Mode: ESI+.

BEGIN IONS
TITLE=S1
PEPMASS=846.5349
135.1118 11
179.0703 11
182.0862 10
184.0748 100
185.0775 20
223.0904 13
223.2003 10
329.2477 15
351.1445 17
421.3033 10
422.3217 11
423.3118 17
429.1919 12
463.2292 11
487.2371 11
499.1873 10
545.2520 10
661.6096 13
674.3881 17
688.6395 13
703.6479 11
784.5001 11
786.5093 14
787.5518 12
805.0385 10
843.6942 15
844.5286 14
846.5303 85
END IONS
Mass differences fit C2H4O2 to 786.5093. Fragments with one fitting formula: 135.1118 C5H15N2O2+. It comes off at 9.6 min.

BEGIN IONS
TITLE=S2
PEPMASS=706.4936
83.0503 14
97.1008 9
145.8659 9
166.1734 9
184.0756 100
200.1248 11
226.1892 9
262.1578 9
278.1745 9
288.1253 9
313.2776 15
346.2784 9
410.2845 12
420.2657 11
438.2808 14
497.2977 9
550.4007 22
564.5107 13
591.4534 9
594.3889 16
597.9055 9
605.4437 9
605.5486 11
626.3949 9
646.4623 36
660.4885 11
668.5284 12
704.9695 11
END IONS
Mass differences fit CH2O2 to 660.4885. Fragments with one fitting formula: 97.1008 C7H13+, 83.0503 C5H7O+. It comes off at 10.7 min.

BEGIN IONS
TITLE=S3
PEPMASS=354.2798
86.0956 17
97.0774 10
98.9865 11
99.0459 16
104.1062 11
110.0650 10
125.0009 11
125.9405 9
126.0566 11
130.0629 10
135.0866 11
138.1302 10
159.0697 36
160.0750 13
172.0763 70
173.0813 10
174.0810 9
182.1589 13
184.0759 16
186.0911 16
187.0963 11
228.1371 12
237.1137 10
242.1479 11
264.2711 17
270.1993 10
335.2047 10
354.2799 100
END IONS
Ion formula probably C24H36NO+. It comes off at 8.3 min.

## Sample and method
Source given for the study: Homo sapiens
MS platform: maXis
Preparation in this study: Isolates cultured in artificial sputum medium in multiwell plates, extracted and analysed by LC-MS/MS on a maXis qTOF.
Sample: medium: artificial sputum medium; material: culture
Title: CF Strains ASM Media
